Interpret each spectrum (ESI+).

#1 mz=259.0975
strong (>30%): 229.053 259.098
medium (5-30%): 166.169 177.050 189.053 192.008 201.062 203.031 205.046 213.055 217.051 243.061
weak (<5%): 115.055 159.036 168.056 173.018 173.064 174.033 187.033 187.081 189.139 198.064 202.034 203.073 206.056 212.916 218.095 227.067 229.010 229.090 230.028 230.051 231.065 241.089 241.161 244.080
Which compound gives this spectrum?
Tentative composition C15H15O4+. Elutes at 8.7 min.

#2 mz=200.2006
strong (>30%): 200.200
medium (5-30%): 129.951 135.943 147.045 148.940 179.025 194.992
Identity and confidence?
Tentative composition C12H26NO+. Elutes at 8.3 min.

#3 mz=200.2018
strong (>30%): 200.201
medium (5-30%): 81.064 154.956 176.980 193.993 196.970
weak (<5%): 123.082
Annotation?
Tentative composition C12H26NO+. A better scan would help confirm this. Elutes at 8.2 min.

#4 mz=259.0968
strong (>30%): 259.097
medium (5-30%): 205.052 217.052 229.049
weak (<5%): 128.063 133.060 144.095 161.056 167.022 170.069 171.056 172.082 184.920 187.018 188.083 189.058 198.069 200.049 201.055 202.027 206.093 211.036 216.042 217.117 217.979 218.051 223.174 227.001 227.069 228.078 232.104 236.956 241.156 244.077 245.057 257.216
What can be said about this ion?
Ion formula C15H15O4+; adduct and structure open. Elutes at 8.4 min.

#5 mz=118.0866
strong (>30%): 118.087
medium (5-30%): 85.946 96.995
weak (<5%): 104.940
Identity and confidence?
Tentative composition C5H12NO2+. Elutes at 8.6 min.

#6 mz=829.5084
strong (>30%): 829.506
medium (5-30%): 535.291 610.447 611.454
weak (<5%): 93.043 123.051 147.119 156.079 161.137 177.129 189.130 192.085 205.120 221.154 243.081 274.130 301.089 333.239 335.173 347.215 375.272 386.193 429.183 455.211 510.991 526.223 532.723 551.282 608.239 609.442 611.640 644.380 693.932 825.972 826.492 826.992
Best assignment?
Tentative composition C45H74NaO12+. Elutes at 8.8 min.

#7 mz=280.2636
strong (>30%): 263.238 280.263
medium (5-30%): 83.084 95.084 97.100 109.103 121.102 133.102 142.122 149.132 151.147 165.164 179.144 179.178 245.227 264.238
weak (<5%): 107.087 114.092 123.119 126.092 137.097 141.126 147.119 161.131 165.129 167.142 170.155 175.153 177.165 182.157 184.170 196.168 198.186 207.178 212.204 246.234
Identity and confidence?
Ion formula C18H34NO+; adduct and structure open. Elutes at 8.7 min.
Annotated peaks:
- 97.100 C7H13+
- 107.087 C8H11+
- 114.092 C6H12NO+
- 121.102 C9H13+
- 126.092 C7H12NO+
- 133.102 C10H13+
- 137.097 C9H13O+
- 142.122 C8H16NO+
- 149.132 C11H17+
- 165.129 C11H17O+
- 165.164 C12H21+
- 170.155 C10H20NO+
- 177.165 C13H21+
- 179.144 C12H19O+
- 184.170 C11H22NO+
- 198.186 C12H24NO+
- 245.227 C18H29+
- 263.238 C18H31O+
- 280.263 C18H34NO+ (precursor)

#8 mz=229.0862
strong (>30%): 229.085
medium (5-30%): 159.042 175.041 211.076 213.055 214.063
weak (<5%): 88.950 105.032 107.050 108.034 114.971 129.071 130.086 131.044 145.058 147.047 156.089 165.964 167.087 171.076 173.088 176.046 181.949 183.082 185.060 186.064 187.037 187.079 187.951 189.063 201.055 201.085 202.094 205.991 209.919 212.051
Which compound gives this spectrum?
Ion formula C14H13O3+; adduct and structure open. Elutes at 8.6 min.

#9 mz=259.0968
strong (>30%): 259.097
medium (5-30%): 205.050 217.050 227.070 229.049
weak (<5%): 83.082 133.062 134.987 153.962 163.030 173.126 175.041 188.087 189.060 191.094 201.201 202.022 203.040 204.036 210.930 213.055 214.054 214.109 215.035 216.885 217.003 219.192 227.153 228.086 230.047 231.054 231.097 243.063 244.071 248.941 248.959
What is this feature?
Likely formula C15H14O4 ([M+H]+, ion C15H15O4+). Elutes at 8.4 min.

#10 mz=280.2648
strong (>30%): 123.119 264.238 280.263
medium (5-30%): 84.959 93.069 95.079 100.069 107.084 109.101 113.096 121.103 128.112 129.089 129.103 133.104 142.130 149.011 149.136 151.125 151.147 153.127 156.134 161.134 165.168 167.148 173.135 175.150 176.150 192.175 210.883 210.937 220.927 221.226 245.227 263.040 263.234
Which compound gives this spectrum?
Tentative composition C18H34NO+. Much of the strong signal is not assigned to this ion. Elutes at 8.6 min.

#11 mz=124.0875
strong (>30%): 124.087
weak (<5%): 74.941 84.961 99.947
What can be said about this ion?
Tentative composition C6H10N3+. A better scan would help confirm this. Elutes at 8.7 min.

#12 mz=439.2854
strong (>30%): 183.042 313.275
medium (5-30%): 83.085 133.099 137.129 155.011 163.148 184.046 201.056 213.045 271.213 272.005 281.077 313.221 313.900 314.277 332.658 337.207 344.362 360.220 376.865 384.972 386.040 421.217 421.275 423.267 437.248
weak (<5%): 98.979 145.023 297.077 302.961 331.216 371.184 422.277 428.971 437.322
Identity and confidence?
Precursor loses H2O to 421.275. Fragments with one fitting formula: 163.148 C12H19+. Elutes at 8.8 min.

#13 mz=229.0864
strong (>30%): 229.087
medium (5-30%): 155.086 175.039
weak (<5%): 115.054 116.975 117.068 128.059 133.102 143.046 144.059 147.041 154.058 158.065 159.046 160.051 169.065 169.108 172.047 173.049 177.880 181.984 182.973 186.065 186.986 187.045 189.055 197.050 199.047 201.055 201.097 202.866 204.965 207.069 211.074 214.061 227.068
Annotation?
Likely formula C14H12O3 ([M+H]+, ion C14H13O3+). Elutes at 8.7 min.

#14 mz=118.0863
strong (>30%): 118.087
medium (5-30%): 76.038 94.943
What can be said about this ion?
Ion formula C5H12NO2+; adduct and structure open. A better scan would help confirm this. Elutes at 8.6 min.

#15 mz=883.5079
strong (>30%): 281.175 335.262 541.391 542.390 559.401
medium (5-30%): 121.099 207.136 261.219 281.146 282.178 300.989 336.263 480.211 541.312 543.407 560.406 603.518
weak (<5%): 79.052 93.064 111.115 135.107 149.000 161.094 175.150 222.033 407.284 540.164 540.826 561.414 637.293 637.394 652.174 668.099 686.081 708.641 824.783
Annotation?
Tentative composition C46H75O16+. A better scan would help confirm this. Elutes at 8.4 min.
Annotated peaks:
- 281.175 C16H25O4+
- 300.989 C3H9O16+
- 541.391 C34H53O5+
- 543.407 C34H55O5+
- 559.401 C34H55O6+
- 561.414 C34H57O6+
- 637.394 C35H57O10+

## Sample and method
Source: Citrus sinensis
MS platform: maXis 4G
Preparation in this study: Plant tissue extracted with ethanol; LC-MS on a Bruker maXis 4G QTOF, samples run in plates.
Material: Leaf
Genotype: rootstock: Swingle
Strain: Valencia
Hlb disease rating: 2.5
Health: Unclassified
Dataset: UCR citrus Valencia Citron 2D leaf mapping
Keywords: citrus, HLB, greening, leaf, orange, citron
